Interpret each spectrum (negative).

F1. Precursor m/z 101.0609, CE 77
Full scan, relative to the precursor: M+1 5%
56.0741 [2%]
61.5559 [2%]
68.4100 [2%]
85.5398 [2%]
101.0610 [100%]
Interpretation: The ion is C5H9O2-. A better scan would help confirm this. Retention time: 0.5 min.

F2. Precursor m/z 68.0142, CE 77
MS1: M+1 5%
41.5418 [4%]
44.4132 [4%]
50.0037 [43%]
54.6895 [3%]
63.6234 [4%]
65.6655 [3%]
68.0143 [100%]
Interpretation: Ion C3H2NO-, likely [M-H]- of C3H3NO; structure open. A better scan would help confirm this. Estimated probability 0.85. Retention time: 0.5 min.
Annotated peaks: m/z 68.0143 C3H2NO- (precursor) | m/z 50.0037 C3N- loss of H2O

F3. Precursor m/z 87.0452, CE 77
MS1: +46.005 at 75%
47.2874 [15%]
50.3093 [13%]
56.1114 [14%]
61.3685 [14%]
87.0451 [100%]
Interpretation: Ion formula probably C4H7O2-. A better scan would help confirm this. Retention time: 0.5 min.

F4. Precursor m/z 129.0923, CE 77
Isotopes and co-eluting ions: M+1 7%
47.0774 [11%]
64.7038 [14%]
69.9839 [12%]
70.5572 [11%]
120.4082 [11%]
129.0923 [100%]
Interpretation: The ion is C7H13O2-. A better scan would help confirm this. Retention time: 0.5 min.

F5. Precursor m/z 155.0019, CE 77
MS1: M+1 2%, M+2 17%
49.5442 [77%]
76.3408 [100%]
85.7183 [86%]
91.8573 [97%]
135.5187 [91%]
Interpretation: Ion formula probably C3H7O5S-. A better scan would help confirm this. Retention time: 0.5 min.

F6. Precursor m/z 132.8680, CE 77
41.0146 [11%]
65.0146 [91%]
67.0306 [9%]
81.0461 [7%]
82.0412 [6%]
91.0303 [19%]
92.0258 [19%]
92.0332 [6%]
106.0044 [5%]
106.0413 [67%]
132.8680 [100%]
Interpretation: Not annotated. Retention time: 0.5 min.

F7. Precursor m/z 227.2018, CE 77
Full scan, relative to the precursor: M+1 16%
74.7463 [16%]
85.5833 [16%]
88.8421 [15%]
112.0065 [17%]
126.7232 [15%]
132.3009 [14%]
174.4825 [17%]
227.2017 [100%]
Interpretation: The ion is C14H27O2-. A better scan would help confirm this. Much of the strong signal is not assigned to this ion. Retention time: 0.5 min.

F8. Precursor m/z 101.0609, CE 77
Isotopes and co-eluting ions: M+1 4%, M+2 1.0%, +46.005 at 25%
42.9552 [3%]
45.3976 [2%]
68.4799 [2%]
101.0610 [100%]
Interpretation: Ion formula probably C5H9O2-. A better scan would help confirm this. Retention time: 0.5 min.

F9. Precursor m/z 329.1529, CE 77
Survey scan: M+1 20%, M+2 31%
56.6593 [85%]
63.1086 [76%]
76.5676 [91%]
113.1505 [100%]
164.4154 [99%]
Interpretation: Ion formula probably C17H26ClO4-. A better scan would help confirm this. Much of the strong signal is not assigned to this ion. Retention time: 0.5 min.

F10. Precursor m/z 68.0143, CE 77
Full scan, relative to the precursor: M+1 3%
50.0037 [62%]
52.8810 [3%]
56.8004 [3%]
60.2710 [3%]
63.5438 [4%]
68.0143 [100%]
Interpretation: Ion C3H2NO-, likely [M-H]- of C3H3NO; structure open. A better scan would help confirm this. Estimated probability 0.85. Retention time: 0.5 min.
Annotated peaks: m/z 68.0143 C3H2NO- (precursor) | m/z 50.0037 C3N- loss of H2O

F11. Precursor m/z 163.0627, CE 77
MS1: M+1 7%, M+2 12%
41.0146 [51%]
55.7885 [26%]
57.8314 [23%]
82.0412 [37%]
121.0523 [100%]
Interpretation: Ion C7H7N4O-, likely [M-H]- of C7H8N4O; structure open. Estimated probability 0.91. Retention time: 0.6 min.
Annotated peaks: m/z 121.0523 C5H5N4- loss of C2H2O | m/z 82.0412 C3H4N3- loss of C4H3NO

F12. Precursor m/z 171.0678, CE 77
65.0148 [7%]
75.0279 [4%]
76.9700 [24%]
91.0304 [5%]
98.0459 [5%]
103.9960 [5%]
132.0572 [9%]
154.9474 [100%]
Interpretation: Ion formula probably C9H7N4-. A better scan would help confirm this. Much of the strong signal is not assigned to this ion. The spectrum may be mixed. Retention time: 0.6 min.

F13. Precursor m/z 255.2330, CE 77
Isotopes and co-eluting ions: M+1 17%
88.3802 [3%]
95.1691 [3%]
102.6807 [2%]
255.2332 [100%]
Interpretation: Ion formula probably C16H31O2-. A better scan would help confirm this. Retention time: 0.6 min.

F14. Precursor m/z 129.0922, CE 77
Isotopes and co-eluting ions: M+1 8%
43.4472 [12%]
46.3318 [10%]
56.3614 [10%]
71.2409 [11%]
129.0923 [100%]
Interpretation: The ion is C7H13O2-. A better scan would help confirm this. Retention time: 0.6 min.

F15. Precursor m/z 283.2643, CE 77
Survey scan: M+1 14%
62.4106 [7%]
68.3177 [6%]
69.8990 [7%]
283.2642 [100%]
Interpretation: Ion formula probably C18H35O2-. A better scan would help confirm this. Retention time: 0.6 min.

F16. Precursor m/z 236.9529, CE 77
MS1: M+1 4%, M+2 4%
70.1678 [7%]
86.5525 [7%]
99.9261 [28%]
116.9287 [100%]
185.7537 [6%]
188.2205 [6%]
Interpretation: Likely inorganic or metal-containing ion. A better scan would help confirm this. Estimated probability 0.78. Retention time: 0.6 min.

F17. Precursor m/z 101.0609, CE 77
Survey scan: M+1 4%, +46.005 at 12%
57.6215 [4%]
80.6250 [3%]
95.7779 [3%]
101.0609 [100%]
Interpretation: Ion formula probably C5H9O2-. A better scan would help confirm this. Retention time: 0.6 min.

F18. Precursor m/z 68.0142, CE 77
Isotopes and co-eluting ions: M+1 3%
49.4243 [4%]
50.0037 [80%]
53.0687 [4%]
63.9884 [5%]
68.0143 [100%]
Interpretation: Ion C3H2NO-, likely [M-H]- of C3H3NO; structure open. Estimated probability 0.89. Retention time: 0.6 min.
Annotated peaks: m/z 68.0143 C3H2NO- (precursor) | m/z 50.0037 C3N- loss of H2O

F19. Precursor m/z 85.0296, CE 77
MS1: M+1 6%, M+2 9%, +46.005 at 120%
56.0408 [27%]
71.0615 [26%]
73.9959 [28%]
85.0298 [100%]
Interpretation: Ion formula probably C4H5O2-. Retention time: 0.6 min.

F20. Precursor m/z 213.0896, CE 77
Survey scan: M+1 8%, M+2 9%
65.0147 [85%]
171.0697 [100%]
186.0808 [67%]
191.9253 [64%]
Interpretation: Ion formula probably C10H9N6-. A better scan would help confirm this. Much of the strong signal is not assigned to this ion. Retention time: 0.6 min.

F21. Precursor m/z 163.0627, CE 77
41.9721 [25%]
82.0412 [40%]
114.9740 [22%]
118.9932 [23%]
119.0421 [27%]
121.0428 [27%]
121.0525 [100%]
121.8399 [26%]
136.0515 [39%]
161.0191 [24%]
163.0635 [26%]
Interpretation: Ion C7H7N4O-, likely [M-H]- of C7H8N4O; structure open. A better scan would help confirm this. Estimated probability 0.86. Retention time: 0.6 min.
Chance of each structure for C7H8N4O [M-H]-: 2,5-dimethyl-1H-[1,2,4]triazolo[1,5-a]pyrimidin-7-one, Cc1cc(=O)n2[nH]c(C)nc2n1: 0.08 | N-(4-cyano-1-methylpyrazol-5-yl)acetamide, CC(=O)Nc1c(C#N)cnn1C: 0.04 | not listed: 0.88
Annotated peaks: m/z 163.0635 C7H7N4O- (precursor) | m/z 136.0515 C6H6N3O- loss of HCN | m/z 121.0525 C5H5N4- loss of C2H2O | m/z 82.0412 C3H4N3- loss of C4H3NO

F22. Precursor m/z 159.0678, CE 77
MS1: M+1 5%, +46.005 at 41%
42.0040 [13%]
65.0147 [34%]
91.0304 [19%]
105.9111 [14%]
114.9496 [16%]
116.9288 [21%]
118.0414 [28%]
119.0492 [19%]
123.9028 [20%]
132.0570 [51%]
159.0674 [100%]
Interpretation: Ion C8H7N4-, likely [M-H]- of C8H8N4; structure open. Estimated probability 0.76. Retention time: 0.6 min.
Annotated peaks: m/z 159.0674 C8H7N4- (precursor) | m/z 132.0570 C7H6N3- loss of HCN | m/z 119.0492 C6H5N3-• | m/z 118.0414 C6H4N3- loss of C2H3N | m/z 91.0304 C5H3N2- loss of C3H4N2 | m/z 65.0147 C3HN2- loss of C5H6N2

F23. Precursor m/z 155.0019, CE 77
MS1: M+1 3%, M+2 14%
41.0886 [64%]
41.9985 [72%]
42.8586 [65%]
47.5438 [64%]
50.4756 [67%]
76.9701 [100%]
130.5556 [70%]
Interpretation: Ion formula probably C3H7O5S-. This ion alone may not settle the call. Retention time: 0.6 min.

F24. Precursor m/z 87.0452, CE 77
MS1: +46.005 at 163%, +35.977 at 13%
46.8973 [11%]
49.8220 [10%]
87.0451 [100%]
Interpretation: Ion formula probably C4H7O2-. A better scan would help confirm this. Retention time: 0.6 min.

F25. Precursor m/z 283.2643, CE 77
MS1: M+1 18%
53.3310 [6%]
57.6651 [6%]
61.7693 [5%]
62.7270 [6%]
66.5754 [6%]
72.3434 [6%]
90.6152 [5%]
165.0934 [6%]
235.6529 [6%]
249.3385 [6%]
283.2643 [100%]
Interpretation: The ion is C18H35O2-. A better scan would help confirm this. Retention time: 0.6 min.

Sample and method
Organism or sample type: Escherichia coli
Acquired on: Thermo Orbitrap Exploris 240
Sample metadata: material: bacterial cell pellet; dose: 4x MIC; time: 4 h; strain: clinical isolate
Study: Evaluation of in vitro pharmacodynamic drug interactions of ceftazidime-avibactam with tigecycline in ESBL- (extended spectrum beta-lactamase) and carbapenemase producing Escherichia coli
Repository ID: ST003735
